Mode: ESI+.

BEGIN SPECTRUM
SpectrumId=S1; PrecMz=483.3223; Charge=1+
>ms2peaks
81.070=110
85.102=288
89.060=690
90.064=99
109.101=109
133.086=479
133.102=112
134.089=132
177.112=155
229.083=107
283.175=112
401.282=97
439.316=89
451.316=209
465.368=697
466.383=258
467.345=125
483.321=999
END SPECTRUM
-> Low-mass fragments fit 133.102 C10H13+, 133.086 C6H13O3+, 109.101 C8H13+, 89.060 C4H9O2+, 85.102 C6H13+, 81.070 C6H9+. No formula scored well. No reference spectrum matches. Retention time: 10.6 min.

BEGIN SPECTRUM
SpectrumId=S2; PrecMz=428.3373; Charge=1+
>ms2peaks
87.045=81 [C4H7O2+]
117.055=999 [C5H9O3+]
121.065=162 [C8H9O+]
135.081=48 [C9H11O+]
147.081=64 [C10H11O+]
161.096=52 [C11H13O+]
165.091=249 [C10H13O2+]
205.123=53 [C13H17O2+]
233.190=121 [C16H25O+ loss of C8H21NO4]
277.216=397
299.149=185
299.186=44 [C16H27O5+ loss of C8H19N]
317.160=54
411.312=40 [C24H43O5+ loss of NH3]
END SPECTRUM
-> Tentative composition C24H46NO5+. A better scan would help confirm this. Estimated probability 0.80. Retention time: 10.6 min.

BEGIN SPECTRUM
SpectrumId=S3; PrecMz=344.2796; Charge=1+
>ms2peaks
81.070=122 [C6H9+]
89.060=570
93.070=120 [C7H9+]
95.086=181 [C7H11+]
109.101=123 [C8H13+]
121.101=197 [C9H13+]
133.086=375
135.117=129 [C10H15+]
177.112=100
231.211=111 [C17H27+ loss of C2H11NO4]
240.233=100 [C15H30NO+ loss of C4H8O3]
241.236=231
249.222=102 [C17H29O+ loss of C2H9NO3]
277.216=830 [C18H29O2+ loss of CH9NO2]
295.227=494 [C18H31O3+ loss of CH7NO]
309.243=100 [C19H33O3+ loss of H2O + NH3]
313.237=999 [C18H33O4+ loss of CH5N]
327.202=250
END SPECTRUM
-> Tentative composition C19H38NO4+. Another ion of the same compound would help confirm this. Estimated probability 0.71. Retention time: 10.7 min.

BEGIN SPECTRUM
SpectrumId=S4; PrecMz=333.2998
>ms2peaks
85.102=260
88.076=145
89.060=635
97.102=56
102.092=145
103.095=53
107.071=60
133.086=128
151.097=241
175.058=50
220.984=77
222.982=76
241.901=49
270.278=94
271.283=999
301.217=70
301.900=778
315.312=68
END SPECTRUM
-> Tentative composition C19H41O4+. Retention time: 10.9 min.

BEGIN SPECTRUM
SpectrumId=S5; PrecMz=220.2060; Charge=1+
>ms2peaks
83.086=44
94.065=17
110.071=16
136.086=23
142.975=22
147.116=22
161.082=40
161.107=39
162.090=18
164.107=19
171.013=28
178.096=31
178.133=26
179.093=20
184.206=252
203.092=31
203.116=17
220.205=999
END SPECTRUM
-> Tentative composition C15H26N+. Retention time: 11.0 min.

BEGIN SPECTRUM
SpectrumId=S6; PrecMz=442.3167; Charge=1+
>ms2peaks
85.102=92 [C6H13+]
87.045=69 [C4H7O2+]
117.055=999 [C5H9O3+]
121.065=103 [C8H9O+]
165.091=112 [C10H13O2+]
291.231=69
299.149=153 [C15H23O6+ loss of C9H21N]
END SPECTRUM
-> [M+NH4]+ of C24H40O6; a weak lead is CCCCCCCCCc1ccc(OCCOCCOCCOCC(=O)OC)cc1 or something close to it. Likely class: Phenol ethers. Estimated probability 0.52. Retention time: 10.8 min.
Chance of each structure for C24H40O6 [M+NH4]+: CCCCCCCCCc1ccc(OCCOCCOCCOCC(=O)OC)cc1: 0.43 | CCCCCCC(C)(C)c1ccc(OCCOCCOCCOCC(=O)OC)cc1 (in silico): 0.04 | something else: 0.53

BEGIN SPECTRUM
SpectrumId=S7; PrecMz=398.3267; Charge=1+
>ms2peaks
85.102=167 [C6H13+]
117.055=999 [C5H9O3+]
121.065=79 [C8H9O+]
133.065=71 [C9H9O+]
135.081=286 [C9H11O+]
145.043=42
149.096=117 [C10H13O+]
177.091=122 [C11H13O2+]
193.122=79 [C12H17O2+]
247.206=368
255.123=390
269.175=75 [C15H25O4+ loss of C8H19N]
380.317=210 [C23H42NO3+ loss of H2O]
398.329=98 [C23H44NO4+ (precursor)]
END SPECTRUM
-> Tentative composition C23H44NO4+. Estimated probability 0.80. Retention time: 10.9 min.

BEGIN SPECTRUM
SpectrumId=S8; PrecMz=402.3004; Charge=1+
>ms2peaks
81.071=57 [C6H9+]
95.086=73 [C7H11+]
107.086=27 [C8H11+]
109.101=57 [C8H13+]
112.112=61 [C7H14N+]
121.101=38 [C9H13+]
135.117=28 [C10H15+]
149.133=27 [C11H17+]
275.237=44 [C19H31O+ loss of C6H9NO2]
285.222=31 [C20H29O+ loss of C5H11NO2]
293.247=30 [C19H33O2+ loss of C6H7NO]
303.232=132 [C20H31O2+ loss of C5H9NO]
307.263=62 [C20H35O2+ loss of C5H5NO]
321.243=259 [C20H33O3+ loss of C5H7N]
353.269=98
370.275=28 [C24H36NO2+ loss of CH4O]
372.290=32 [C24H38NO2+ loss of CH2O]
402.301=999 [C25H40NO3+ (precursor)]
END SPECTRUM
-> C25H40NO3+; most likely C25H39NO3 as [M+H]+. No structure assigned. Estimated probability 0.85. Retention time: 10.8 min.

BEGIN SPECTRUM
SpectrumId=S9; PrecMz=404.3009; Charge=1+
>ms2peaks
81.071=111 [C6H9+]
83.086=446 [C6H11+]
95.086=105 [C7H11+]
97.102=230 [C7H13+]
107.086=178 [C8H11+]
111.081=367 [C7H11O+]
125.096=471 [C8H13O+]
135.081=118 [C9H11O+]
135.117=98 [C10H15+]
139.075=239 [C8H11O2+]
139.112=153 [C9H15O+]
153.091=142 [C9H13O2+]
153.128=100 [C10H17O+]
157.086=230 [C8H13O3+]
189.112=999 [C9H17O4+]
203.128=934 [C10H19O4+]
217.196=96 [C16H25+ loss of C5H17NO6]
373.259=169 [C20H37O6+ loss of CH5N]
END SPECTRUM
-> C21H42NO6+; most likely C21H38O6 as [M+NH4]+. No structure assigned. Estimated probability 0.89. Retention time: 10.8 min.

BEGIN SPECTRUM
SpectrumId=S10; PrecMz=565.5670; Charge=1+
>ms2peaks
281.295=283 [C18H37N2+]
282.279=999 [C18H36NO+]
299.306=217 [C18H39N2O+]
309.326=267 [C20H41N2+]
310.311=993 [C20H40NO+]
327.337=195 [C20H43N2O+]
565.568=139 [C36H73N2O2+ (precursor)]
END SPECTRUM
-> [M+H]+ of C36H72N2O2; probably N-[2-(hexadecanoylamino)ethyl]octadecanamide, CCCCCCCCCCCCCCCCCC(=O)NCCNC(=O)CCCCCCCCCCCCCCC or a near isomer. Likely class: Fatty Acyls. Estimated probability 0.73. Retention time: 11.0 min.
Chance of each structure for C36H72N2O2 [M+H]+: N-[2-(hexadecanoylamino)ethyl]octadecanamide, CCCCCCCCCCCCCCCCCC(=O)NCCNC(=O)CCCCCCCCCCCCCCC: 0.73 | something else: 0.27

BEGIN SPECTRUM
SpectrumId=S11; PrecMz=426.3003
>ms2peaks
83.086=60 [C6H11+]
85.102=131 [C6H13+]
89.060=861
90.064=272
91.065=130
100.113=310 [C6H14N+]
130.087=42 [C6H12NO2+]
133.086=240
133.102=43 [C10H13+]
134.089=129
135.091=93
177.113=55
178.117=67
240.154=62
241.156=102
408.293=45
409.344=280
426.303=999 [C27H40NO3+ (precursor)]
END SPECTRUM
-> Tentative composition C27H40NO3+. Estimated probability 0.66. Retention time: 10.7 min.

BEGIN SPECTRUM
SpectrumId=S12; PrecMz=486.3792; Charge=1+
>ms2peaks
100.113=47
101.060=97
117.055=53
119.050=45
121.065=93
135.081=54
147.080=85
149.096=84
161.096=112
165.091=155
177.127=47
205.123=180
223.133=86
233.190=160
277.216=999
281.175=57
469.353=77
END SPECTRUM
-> Tentative formulas, best first: C27H52NO6+ (77% of fragment height). Under C27H52NO6+: fragment formulas: 469.353 C27H49O6+, 233.190 C16H25O+, 223.133 C13H19O3+, 205.123 C13H17O2+, 177.127 C12H17O+, 165.091 C10H13O2+, 161.096 C11H13O+, 149.096 C10H13O+, 147.080 C10H11O+, 135.081 C9H11O+, 121.065 C8H9O+, 119.050 C8H7O+, 117.055 C5H9O3+, 101.060 C5H9O2+. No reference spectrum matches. Retention time: 10.8 min.

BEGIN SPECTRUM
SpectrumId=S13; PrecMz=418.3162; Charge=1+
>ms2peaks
83.086=366 [C6H11+]
95.086=40 [C7H11+]
97.102=40 [C7H13+]
111.081=373 [C7H11O+]
111.117=64 [C8H15+]
125.096=94 [C8H13O+]
129.091=46 [C7H13O2+]
139.076=232 [C8H11O2+]
143.107=94 [C8H15O2+]
157.086=237 [C8H13O3+]
171.102=43 [C9H15O3+]
189.112=999 [C9H17O4+]
203.128=146 [C10H19O4+]
END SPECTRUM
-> C22H44NO6+; most likely C22H40O6 as [M+NH4]+. No structure assigned. Estimated probability 0.87. Retention time: 10.9 min.

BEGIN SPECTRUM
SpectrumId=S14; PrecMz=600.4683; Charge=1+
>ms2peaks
83.086=110 [C6H11+]
85.102=266 [C6H13+]
89.060=999 [C4H9O2+]
95.086=55 [C7H11+]
97.073=54
100.113=247
117.092=146 [C6H13O2+]
133.086=681 [C6H13O3+]
149.099=73
177.112=268 [C8H17O4+]
201.129=61 [C14H17O+]
301.273=95
335.809=61
440.398=60
583.446=116
600.469=81 [C30H66NO10+ (precursor)]
END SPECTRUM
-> The ion is C30H66NO10+. Likely class: Organooxygen compounds. A better scan would help confirm this. Estimated probability 0.97. Retention time: 10.7 min.

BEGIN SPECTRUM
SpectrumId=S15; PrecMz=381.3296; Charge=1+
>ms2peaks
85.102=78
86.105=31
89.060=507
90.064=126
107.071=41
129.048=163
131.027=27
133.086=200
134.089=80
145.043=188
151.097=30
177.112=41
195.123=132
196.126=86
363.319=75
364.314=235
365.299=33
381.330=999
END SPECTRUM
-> Mass differences fit H2O to 363.319. Low-mass fragments fit 151.097 C6H15O4+, 133.086 C6H13O3+, 107.071 C4H11O3+, 89.060 C4H9O2+, 85.102 C6H13+. No formula scored well. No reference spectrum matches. Retention time: 10.7 min.

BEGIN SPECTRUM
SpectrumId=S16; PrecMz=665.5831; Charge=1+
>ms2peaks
97.102=45 [C7H13+]
115.087=999 [C5H11N2O+]
116.071=127 [C5H10NO2+]
333.290=73 [C21H37N2O+]
351.301=289 [C21H39N2O2+]
352.285=77 [C21H38NO3+]
369.312=186 [C21H41N2O3+]
665.583=315 [C40H77N2O5+ (precursor)]
END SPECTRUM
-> [M+H]+ of C40H76N2O5; a weak lead is CCCCCCCCCC=CCCCCCCCC(=O)OC(CCCCCCCC)CCCCCCC(=O)NC(CCCN)C(=O)O or something close to it. Likely class: Carboxylic acids and derivatives. Estimated probability 0.51. Retention time: 10.8 min.
Chance of each structure for C40H76N2O5 [M+H]+: CCCCCCCCCCCCCC(CC(=O)NC(CCCN)C(=O)O)OC(=O)CCCCCCCCCC1CC1CCCCCC: 0.28 | CCCCCCCCCC=CCCCCCCCC(=O)OC(CCCCCCCC)CCCCCCC(=O)NC(CCCN)C(=O)O: 0.15 | something else: 0.57

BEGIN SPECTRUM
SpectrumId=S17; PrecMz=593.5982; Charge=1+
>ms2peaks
309.327=252 [C20H41N2+]
310.310=999 [C20H40NO+]
327.337=211 [C20H43N2O+]
593.599=71 [C38H77N2O2+ (precursor)]
END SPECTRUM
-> [M+H]+ of C38H76N2O2; probably CCCCCCCCCCCCCCCCCC(=O)NCCNC(=O)CCCCCCCCCCCCCCCCC or a near isomer. Likely class: Fatty Acyls. Estimated probability 0.75. Retention time: 11.1 min.
Chance of each structure for C38H76N2O2 [M+H]+: CCCCCCCCCCCCCCCCCC(=O)NCCNC(=O)CCCCCCCCCCCCCCCCC: 0.75 | something else: 0.25

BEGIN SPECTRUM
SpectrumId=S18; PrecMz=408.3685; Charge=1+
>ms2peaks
85.102=170 [C6H13+]
89.060=999
107.071=83 [C4H11O3+]
133.086=459
151.097=70 [C6H15O4+]
177.112=112
195.123=405 [C8H19O5+]
391.342=394 [C22H47O5+ loss of NH3]
END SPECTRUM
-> [M+NH4]+ of C22H46O5; a weak lead is 2-[2-[2-(2-tetradecoxyethoxy)ethoxy]ethoxy]ethanol, CCCCCCCCCCCCCCOCCOCCOCCOCCO or something close to it. Likely class: Organooxygen compounds. Estimated probability 0.69. Retention time: 11.1 min.
Chance of each structure for C22H46O5 [M+NH4]+: 2-[2-[2-(2-tetradecoxyethoxy)ethoxy]ethoxy]ethanol, CCCCCCCCCCCCCCOCCOCCOCCOCCO: 0.69 | something else: 0.31

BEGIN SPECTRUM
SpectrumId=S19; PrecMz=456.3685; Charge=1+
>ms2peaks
133.065=49 [C9H9O+]
135.081=172 [C9H11O+]
175.113=44 [C12H15O+]
193.122=86 [C12H17O2+]
247.206=999 [C17H27O+]
305.248=110
424.285=116
439.341=71
END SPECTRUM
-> C26H50NO5+; most likely C26H46O5 as [M+NH4]+. No structure assigned. Likely class: Benzene and substituted derivatives. Estimated probability 0.85. Retention time: 11.0 min.
Chance of each structure for C26H46O5 [M+NH4]+: CC(O)COC(C)COC(C)COC(C)COc1ccc(C(C)(C)CC(C)(C)C)cc1 (in silico): 0.11 | something else: 0.89

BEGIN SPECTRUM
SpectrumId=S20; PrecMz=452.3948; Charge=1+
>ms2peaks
83.086=40 [C6H11+]
85.102=159 [C6H13+]
89.060=999
97.102=61 [C7H13+]
107.071=47 [C4H11O3+]
133.086=574
149.023=40
151.097=62 [C6H15O4+]
177.112=122
239.149=219 [C10H23O6+]
285.279=47
435.368=308 [C24H51O6+ loss of NH3]
END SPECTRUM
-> [M+NH4]+ of C24H50O6; a weak lead is CCCCCCCCCCCCCCOCCOCCOCCOCCOCCO or something close to it. Estimated probability 0.54. Retention time: 11.1 min.
Chance of each structure for C24H50O6 [M+NH4]+: CCCCCCCCCCCCCCOCCOCCOCCOCCOCCO: 0.54 | something else: 0.46

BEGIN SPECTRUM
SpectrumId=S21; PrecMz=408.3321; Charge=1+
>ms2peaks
85.102=75 [C6H13+]
87.045=46 [C4H7O2+]
89.060=132
117.055=999 [C5H9O3+]
163.097=60 [C7H15O4+]
223.118=149 [C9H19O6+ loss of C12H27N]
END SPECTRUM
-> [M+NH4]+ of C21H42O6; probably methyl 2-[2-[2-(2-dodecoxyethoxy)ethoxy]ethoxy]acetate, CCCCCCCCCCCCOCCOCCOCCOCC(=O)OC or a near isomer. Likely class: Carboxylic acids and derivatives. Estimated probability 0.73. Retention time: 11.0 min.
Chance of each structure for C21H42O6 [M+NH4]+: methyl 2-[2-[2-(2-dodecoxyethoxy)ethoxy]ethoxy]acetate, CCCCCCCCCCCCOCCOCCOCCOCC(=O)OC: 0.73 | something else: 0.27

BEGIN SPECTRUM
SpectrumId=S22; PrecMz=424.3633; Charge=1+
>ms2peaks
85.102=186 [C6H13+]
89.060=999
133.086=554
151.097=40 [C6H15O4+]
177.112=116
239.149=213 [C10H23O6+ loss of C12H27N]
257.248=57
407.337=281 [C22H47O6+ loss of NH3]
END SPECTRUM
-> [M+NH4]+ of C22H46O6; probably Laureth-5, CCCCCCCCCCCCOCCOCCOCCOCCOCCO or a near isomer. Likely class: Organooxygen compounds. Estimated probability 0.82. Retention time: 10.7 min.
Chance of each structure for C22H46O6 [M+NH4]+: Laureth-5, CCCCCCCCCCCCOCCOCCOCCOCCOCCO: 0.82 | something else: 0.18

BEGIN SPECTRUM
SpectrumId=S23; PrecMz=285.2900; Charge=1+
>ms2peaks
240.232=999 [C15H30NO+ loss of C2H7N]
285.290=589 [C17H37N2O+ (precursor)]
END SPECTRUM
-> [M+H]+ of C17H36N2O; probably N-[3-(Dimethylamino)propyl]dodecanamide, CCCCCCCCCCCC(=O)NCCCN(C)C or a near isomer. Likely class: Fatty Acyls. Estimated probability 0.89. Retention time: 11.0 min.
Chance of each structure for C17H36N2O [M+H]+: N-[3-(Dimethylamino)propyl]dodecanamide, CCCCCCCCCCCC(=O)NCCCN(C)C: 0.89 | something else: 0.11

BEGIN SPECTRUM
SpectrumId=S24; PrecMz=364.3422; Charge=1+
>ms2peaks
85.102=168 [C6H13+]
89.060=999
107.071=70 [C4H11O3+]
130.087=46
133.086=273
151.097=724 [C6H15O4+]
347.316=198 [C20H43O4+ loss of NH3]
END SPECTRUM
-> [M+NH4]+ of C20H42O4; a weak lead is 2-[2-(2-tetradecoxyethoxy)ethoxy]ethanol, CCCCCCCCCCCCCCOCCOCCOCCO or something close to it. Likely class: Organooxygen compounds. Estimated probability 0.61. Retention time: 11.1 min.
Chance of each structure for C20H42O4 [M+NH4]+: 2-[2-(2-tetradecoxyethoxy)ethoxy]ethanol, CCCCCCCCCCCCCCOCCOCCOCCO: 0.61 | something else: 0.39

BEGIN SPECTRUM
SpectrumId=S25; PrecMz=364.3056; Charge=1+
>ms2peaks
85.102=70 [C6H13+]
87.045=48 [C4H7O2+]
89.060=240
103.076=49 [C5H11O2+]
107.071=52 [C4H11O3+]
117.055=999 [C5H9O3+]
151.097=259 [C6H15O4+]
179.091=189 [C7H15O5+ loss of C12H27N]
347.280=44 [C19H39O5+ loss of NH3]
END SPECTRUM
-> [M+NH4]+ of C19H38O5; a weak lead is methyl 2-[2-(2-dodecoxyethoxy)ethoxy]acetate, CCCCCCCCCCCCOCCOCCOCC(=O)OC or something close to it. Estimated probability 0.55. Retention time: 11.0 min.
Chance of each structure for C19H38O5 [M+NH4]+: methyl 2-[2-(2-dodecoxyethoxy)ethoxy]acetate, CCCCCCCCCCCCOCCOCCOCC(=O)OC: 0.55 | something else: 0.45

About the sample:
Mass spectrometer: Q Exactive
Study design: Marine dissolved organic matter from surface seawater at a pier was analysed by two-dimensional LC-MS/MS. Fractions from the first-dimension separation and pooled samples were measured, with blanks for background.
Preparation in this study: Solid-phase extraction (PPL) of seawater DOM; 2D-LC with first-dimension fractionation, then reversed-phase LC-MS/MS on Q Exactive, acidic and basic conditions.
Method: basic mobile phase
Run type: pooled QC
Study: 2D-DOM I
Keywords: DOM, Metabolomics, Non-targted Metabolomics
